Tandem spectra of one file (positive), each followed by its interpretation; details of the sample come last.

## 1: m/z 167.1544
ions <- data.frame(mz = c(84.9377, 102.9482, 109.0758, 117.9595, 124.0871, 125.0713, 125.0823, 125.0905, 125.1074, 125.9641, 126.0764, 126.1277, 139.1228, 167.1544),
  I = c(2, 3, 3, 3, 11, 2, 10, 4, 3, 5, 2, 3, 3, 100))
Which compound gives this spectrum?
The ion is C10H19N2+. Another ion of the same compound would help confirm this. tR 13.8 min.

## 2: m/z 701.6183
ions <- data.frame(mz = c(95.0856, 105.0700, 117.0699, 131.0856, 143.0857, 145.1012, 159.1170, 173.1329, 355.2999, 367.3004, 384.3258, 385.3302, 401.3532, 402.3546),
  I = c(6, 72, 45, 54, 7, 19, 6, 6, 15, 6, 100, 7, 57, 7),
  ion = c("C7H11+", "C8H9+", "C9H9+", "C10H11+", "C11H11+", "C11H13+", "C12H15+", "C13H17+", "C25H39O+", "C26H39O+", "C26H42NO+", NA, "C26H45N2O+", NA))
What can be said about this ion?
Ion formula probably C44H81N2O4+. Class: Fatty Acyls. Confidence 0.67. tR 11.0 min.
Possible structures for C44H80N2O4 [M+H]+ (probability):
- CCCCCCC(O)CCCCCCCCCCC(=O)NCc1cccc(CNC(=O)CCCCCCCCCCC(O)CCCCCC)c1 (0.33)
- not listed (0.67)

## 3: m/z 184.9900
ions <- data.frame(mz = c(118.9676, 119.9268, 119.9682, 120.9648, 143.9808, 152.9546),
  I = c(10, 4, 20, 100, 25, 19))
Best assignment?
Likely inorganic or metal-containing ion. Confidence 0.80. tR 12.1 min.

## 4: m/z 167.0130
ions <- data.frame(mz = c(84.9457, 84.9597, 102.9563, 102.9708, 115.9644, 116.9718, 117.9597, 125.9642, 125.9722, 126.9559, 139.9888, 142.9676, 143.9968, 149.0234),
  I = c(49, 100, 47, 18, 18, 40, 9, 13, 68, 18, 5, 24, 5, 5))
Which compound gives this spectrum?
Likely inorganic or metal-containing ion. Confidence 0.80. tR 10.8 min.

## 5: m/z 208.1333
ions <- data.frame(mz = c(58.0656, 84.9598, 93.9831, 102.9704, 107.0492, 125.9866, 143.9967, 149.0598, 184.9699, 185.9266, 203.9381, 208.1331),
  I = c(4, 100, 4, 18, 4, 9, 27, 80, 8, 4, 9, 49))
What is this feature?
Ion formula probably C12H18NO2+. This scan alone may not settle the call. Much of the strong signal is not assigned to this ion. tR 9.8 min.

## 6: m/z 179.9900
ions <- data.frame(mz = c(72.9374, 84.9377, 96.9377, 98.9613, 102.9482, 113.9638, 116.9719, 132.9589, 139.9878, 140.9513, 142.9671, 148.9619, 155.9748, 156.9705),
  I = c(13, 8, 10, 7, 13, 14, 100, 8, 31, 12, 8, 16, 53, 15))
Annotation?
Likely inorganic or metal-containing ion. Confidence 0.80. tR 13.8 min.

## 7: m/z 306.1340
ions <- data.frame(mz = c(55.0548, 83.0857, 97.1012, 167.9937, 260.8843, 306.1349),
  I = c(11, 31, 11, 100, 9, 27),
  ion = c("C4H7+", "C6H11+", "C7H13+", "C7H6NS2+", NA, "precursor"))
Identity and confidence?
Ion formula probably C17H24NS2+. Confidence 0.51. tR 10.2 min.

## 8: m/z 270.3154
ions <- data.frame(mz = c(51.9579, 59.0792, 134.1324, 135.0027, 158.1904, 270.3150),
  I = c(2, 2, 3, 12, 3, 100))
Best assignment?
The ion is C18H40N+. tR 13.8 min.

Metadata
Acquired on: Q Exactive
Study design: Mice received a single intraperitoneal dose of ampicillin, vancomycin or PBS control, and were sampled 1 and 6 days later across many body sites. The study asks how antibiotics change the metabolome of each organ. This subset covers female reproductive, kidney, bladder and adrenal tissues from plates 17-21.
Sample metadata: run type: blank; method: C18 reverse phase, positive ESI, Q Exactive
Title: ABX 3D Mouse Plates 17-21
